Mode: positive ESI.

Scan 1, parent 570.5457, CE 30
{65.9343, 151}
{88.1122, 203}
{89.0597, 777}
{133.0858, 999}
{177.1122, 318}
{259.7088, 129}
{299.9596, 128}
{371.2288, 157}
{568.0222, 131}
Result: Best ion formula, uncertain: C35H72NO4+. This scan alone may not settle the call. (p = 0.77) The spectrum may be mixed. Retention 1003 s.

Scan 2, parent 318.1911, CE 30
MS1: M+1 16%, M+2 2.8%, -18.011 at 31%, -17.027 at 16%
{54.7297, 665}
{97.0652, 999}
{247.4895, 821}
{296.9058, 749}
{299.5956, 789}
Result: Best ion formula, uncertain: C15H28NO6+. This scan alone may not settle the call. Some main peaks are unassigned, so the spectrum may be mixed. Retention 1003 s.

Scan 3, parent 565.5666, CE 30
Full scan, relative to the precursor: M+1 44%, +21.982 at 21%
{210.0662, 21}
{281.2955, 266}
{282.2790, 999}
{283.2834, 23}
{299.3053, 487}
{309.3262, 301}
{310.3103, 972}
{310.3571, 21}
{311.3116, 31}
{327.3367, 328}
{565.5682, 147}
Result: [M+H]+ of C36H72N2O2; probably N-[2-(hexadecanoylamino)ethyl]octadecanamide, CCCCCCCCCCCCCCCCCC(=O)NCCNC(=O)CCCCCCCCCCCCCCC or a near isomer. (p = 0.73). Retention 1003 s.
Possible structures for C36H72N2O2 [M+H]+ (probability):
- 0.73 N-[2-(hexadecanoylamino)ethyl]octadecanamide, CCCCCCCCCCCCCCCCCC(=O)NCCNC(=O)CCCCCCCCCCCCCCC
- 0.27 not listed
Assigned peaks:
- 565.5682: precursor
- 327.3367: C20H43N2O+
- 310.3103: C20H40NO+
- 309.3262: C20H41N2+
- 299.3053: C18H39N2O+
- 282.2790: C18H36NO+
- 281.2955: C18H37N2+

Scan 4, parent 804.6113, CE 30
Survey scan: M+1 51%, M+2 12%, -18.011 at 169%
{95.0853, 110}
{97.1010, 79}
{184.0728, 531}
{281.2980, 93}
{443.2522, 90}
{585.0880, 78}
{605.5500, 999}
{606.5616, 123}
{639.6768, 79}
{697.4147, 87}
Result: Best ion formula, uncertain: C44H87NO9P+. (p = 0.53). Retention 1003 s.
Assigned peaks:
- 606.5616: C42H72NO+ loss of C2H15O8P
- 605.5500: C39H73O4+ loss of C5H14NO5P
- 184.0728: C5H15NO4P+
- 97.1010: C7H13+
- 95.0853: C7H11+

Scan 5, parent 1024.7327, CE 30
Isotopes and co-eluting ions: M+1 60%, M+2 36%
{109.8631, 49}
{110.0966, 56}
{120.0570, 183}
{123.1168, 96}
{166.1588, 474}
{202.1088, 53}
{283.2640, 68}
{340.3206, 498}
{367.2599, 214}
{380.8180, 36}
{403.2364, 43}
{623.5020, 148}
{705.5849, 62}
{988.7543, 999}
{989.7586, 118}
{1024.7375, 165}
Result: Neutral losses: HCl to 988.7543. Low-mass fragments fit 166.1588 C11H20N+, 123.1168 C9H15+, 110.0966 C7H12N+. Retention 1004 s.

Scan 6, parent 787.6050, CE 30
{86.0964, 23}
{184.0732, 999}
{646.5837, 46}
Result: Composition C44H85NO8P+; not identified further. Likely class: Glycerophospholipids. What was isolated is the M+1 isotope of that ion. (p = 0.97) The spectrum may be mixed. Retention 1003 s.

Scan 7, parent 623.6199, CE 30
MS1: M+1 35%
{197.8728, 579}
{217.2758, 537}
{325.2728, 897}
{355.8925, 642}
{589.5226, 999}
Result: Likely inorganic or metal-containing ion. (p = 0.65). Retention 1005 s.

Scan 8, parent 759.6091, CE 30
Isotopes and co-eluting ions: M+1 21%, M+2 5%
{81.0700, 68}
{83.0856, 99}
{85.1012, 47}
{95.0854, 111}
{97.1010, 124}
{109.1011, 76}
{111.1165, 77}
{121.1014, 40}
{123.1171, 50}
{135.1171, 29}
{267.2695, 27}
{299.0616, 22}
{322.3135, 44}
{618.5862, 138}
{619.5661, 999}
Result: Best ion formula, uncertain: C43H85NO7P+. What was isolated is the M+1 isotope of that ion. (p = 0.78). Retention 1003 s.

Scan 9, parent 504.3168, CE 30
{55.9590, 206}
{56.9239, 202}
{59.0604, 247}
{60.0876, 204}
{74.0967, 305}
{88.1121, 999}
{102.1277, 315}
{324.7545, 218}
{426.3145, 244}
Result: Low-mass fragments fit 102.1277 C6H16N+, 88.1121 C5H14N+, 74.0967 C4H12N+, 59.0604 C2H7N2+. The spectrum may be mixed. Retention 1002 s.

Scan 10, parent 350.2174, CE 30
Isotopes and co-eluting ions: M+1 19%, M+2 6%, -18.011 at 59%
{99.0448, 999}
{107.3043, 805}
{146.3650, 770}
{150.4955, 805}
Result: Best ion formula, uncertain: C16H32NO7+. This ion alone may not settle the call. Some main peaks are unassigned, so the spectrum may be mixed. Retention 1003 s.

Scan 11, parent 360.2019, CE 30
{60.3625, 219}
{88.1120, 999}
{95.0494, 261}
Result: Best ion formula, uncertain: C17H30NO7+. This ion alone may not settle the call. (p = 0.76) The spectrum may be mixed. Retention 1004 s.
Assigned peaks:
- 95.0494: C6H7O+
- 88.1120: C5H14N+

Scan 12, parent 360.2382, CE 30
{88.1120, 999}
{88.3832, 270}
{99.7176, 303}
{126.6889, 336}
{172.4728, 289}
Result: Best ion formula, uncertain: C18H34NO6+. This scan alone may not settle the call. Some main peaks are unassigned, so the spectrum may be mixed. The spectrum may be mixed. Retention 1005 s.

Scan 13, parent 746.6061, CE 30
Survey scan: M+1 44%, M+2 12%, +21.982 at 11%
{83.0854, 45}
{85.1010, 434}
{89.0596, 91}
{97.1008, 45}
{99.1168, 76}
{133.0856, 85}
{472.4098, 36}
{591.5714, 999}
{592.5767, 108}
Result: Best ion formula, uncertain: C42H85NO7P+. (p = 0.55). Retention 1004 s.
Assigned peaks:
- 591.5714: C39H75O3+ loss of C3H10NO4P
- 99.1168: C7H15+
- 97.1008: C7H13+
- 85.1010: C6H13+
- 83.0854: C6H11+

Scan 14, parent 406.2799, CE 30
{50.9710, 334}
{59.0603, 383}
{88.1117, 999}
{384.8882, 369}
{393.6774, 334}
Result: Best ion formula, uncertain: C20H40NO7+. This scan alone may not settle the call. Some main peaks are unassigned, so the spectrum may be mixed. The spectrum may be mixed. Retention 1003 s.

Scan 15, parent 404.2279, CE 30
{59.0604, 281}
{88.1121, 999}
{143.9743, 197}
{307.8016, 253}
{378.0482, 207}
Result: Low-mass fragments fit 88.1121 C5H14N+, 59.0604 C2H7N2+. The spectrum may be mixed. Retention 1002 s.

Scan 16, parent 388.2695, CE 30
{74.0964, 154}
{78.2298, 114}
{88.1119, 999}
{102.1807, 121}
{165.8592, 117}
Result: Best ion formula, uncertain: C20H38NO6+. This ion alone may not settle the call. (p = 0.60) The spectrum may be mixed. Retention 1004 s.
Assigned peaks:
- 88.1119: C5H14N+
- 74.0964: C4H12N+

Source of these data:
Species: Caenorhabditis elegans
Acquired on: Thermo Orbitrap ID-X Tribrid
Medium: NGM plates with OP50, 51 mM NaCl
Method: positive mode lipidomics, C18
Material: whole worms (day 1 adults)
Time: day 1 adult
Genotype: osm-8(dr170) mutant
Run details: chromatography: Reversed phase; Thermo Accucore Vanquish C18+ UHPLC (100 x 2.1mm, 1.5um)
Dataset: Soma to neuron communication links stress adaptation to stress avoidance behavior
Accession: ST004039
